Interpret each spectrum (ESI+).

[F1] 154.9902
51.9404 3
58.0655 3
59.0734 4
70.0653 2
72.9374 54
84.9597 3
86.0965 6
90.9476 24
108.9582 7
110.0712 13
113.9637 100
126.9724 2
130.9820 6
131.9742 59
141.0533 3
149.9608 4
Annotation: Likely inorganic or metal-containing ion. Elutes at 39 s.

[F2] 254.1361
73.0285 19 C3H5O2+
80.9479 35
83.0754 7
84.9597 17
85.0285 9 C4H5O2+
87.0441 61 C4H7O2+
89.0597 22 C4H9O2+
133.0863 15 C6H13O3+
147.0540 10
147.0646 29 C6H11O4+
148.1121 39 C10H14N+
151.0964 21 C6H15O4+
175.1232 55
195.0625 100 C8H12NaO4+ loss of C3H9N
213.9227 60
213.9693 9
230.9559 17
Annotation: Likely formula C11H21NO4 ([M+Na]+, ion C11H21NNaO4+). A better scan would help confirm this. Elutes at 40 s.

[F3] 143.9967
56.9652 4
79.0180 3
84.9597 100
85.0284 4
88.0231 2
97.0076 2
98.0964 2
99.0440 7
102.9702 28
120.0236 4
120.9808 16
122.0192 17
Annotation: Likely inorganic or metal-containing ion. A better scan would help confirm this. Elutes at 40 s.

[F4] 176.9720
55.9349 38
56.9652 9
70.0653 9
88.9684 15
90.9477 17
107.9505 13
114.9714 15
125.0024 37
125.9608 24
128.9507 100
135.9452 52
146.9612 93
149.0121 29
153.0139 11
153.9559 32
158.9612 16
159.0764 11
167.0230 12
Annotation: Likely inorganic or metal-containing ion. Elutes at 39 s.

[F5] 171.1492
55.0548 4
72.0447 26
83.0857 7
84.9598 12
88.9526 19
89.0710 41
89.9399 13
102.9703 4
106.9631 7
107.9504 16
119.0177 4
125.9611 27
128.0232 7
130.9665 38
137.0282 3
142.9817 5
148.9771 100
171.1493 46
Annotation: Best ion formula, uncertain: C9H19N2O+. Some main peaks are unassigned, so the spectrum may be mixed. Elutes at 38 s.

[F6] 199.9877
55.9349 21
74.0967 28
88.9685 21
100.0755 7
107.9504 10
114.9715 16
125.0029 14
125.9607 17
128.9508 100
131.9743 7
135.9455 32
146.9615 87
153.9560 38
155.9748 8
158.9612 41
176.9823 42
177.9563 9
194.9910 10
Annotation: Likely inorganic or metal-containing ion. Elutes at 39 s.

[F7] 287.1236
82.0652 5 C5H8N+
84.0809 100 C5H10N+
97.0285 4 C5H5O2+
102.0915 5 C5H12NO+
126.0219 14
128.0706 46 C6H10NO2+
130.0861 28 C6H12NO2+
164.9857 7
166.9628 29
179.1184 4 C10H15N2O+
180.1019 7 C10H14NO2+
182.9964 16
184.9729 7
185.0120 11
224.0922 4 C11H14NO4+ loss of CH5NO2
225.1260 4
243.1342 24 C11H19N2O4+ loss of CO2
264.9695 7
Annotation: Best ion formula, uncertain: C12H19N2O6+. Class: Carboxylic acids and derivatives. Elutes at 38 s.

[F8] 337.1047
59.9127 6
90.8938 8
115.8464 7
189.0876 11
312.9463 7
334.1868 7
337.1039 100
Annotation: Composition C18H18NaO5+; not identified further. Another ion of the same compound would help confirm this. Elutes at 40 s.
